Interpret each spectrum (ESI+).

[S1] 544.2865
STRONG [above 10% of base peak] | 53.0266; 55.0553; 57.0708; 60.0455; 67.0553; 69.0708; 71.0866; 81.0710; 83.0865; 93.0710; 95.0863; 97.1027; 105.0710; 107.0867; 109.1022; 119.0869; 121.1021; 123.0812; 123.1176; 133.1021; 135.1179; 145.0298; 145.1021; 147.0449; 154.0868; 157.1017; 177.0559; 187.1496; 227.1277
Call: Fragments with one fitting formula: 157.1017 C12H13+, 154.0868 C8H12NO2+, 123.0812 C8H11O+, 109.1022 C8H13+, 95.0863 C7H11+, 83.0865 C6H11+, 71.0866 C5H11+, 69.0708 C5H9+, 67.0553 C5H7+, 57.0708 C4H9+. Retention 473 s.

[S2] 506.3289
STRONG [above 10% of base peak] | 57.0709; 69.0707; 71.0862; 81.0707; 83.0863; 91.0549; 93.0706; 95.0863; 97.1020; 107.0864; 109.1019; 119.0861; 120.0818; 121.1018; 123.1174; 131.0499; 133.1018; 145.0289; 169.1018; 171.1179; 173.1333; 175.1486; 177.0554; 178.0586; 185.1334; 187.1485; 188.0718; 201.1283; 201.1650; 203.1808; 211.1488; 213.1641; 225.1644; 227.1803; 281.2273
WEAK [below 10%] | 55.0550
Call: Fragments with one fitting formula: 173.1333 C13H17+, 171.1179 C13H15+, 169.1018 C13H13+, 120.0818 C8H10N+, 119.0861 C9H11+, 109.1019 C8H13+, 107.0864 C8H11+, 97.1020 C7H13+, 95.0863 C7H11+, 93.0706 C7H9+, 91.0549 C7H7+, 83.0863 C6H11+, 81.0707 C6H9+, 71.0862 C5H11+, 69.0707 C5H9+, 57.0709 C4H9+, 55.0550 C4H7+. Commonly read as 120.0818 (phenylalanine immonium), 91.0549 (benzyl or tropylium), though other structures fit. Retention 475 s.

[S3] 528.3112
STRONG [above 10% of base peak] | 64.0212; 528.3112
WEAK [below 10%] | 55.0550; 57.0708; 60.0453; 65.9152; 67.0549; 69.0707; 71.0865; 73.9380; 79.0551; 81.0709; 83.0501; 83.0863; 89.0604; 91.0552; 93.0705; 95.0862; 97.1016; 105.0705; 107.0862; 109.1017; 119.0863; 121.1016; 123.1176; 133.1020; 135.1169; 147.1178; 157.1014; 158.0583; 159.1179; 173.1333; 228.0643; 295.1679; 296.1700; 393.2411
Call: Fragments with one fitting formula: 173.1333 C13H17+, 157.1014 C12H13+, 119.0863 C9H11+, 109.1017 C8H13+, 107.0862 C8H11+, 105.0705 C8H9+, 97.1016 C7H13+, 95.0862 C7H11+, 93.0705 C7H9+, 91.0552 C7H7+, 89.0604 C4H9O2+, 83.0863 C6H11+, 83.0501 C5H7O+, 81.0709 C6H9+, 79.0551 C6H7+, 71.0865 C5H11+, 69.0707 C5H9+, 67.0549 C5H7+, 60.0453 C2H6NO+, 57.0708 C4H9+, 55.0550 C4H7+. Retention 475 s.

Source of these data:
Species: Euphorbiaceae
Acquired on: Q-Exactive Plus
Preparation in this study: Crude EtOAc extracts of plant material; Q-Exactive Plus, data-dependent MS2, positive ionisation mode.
Method: Q-Exactive Plus, ddMS2, positive mode
Extract: ethyl acetate
Material: plant crude extract
Setting: New Caledonia
Data set: New Caledonian Euphorbiaceae part1
Keywords: euphorbiaceae, new-caledonia
MassIVE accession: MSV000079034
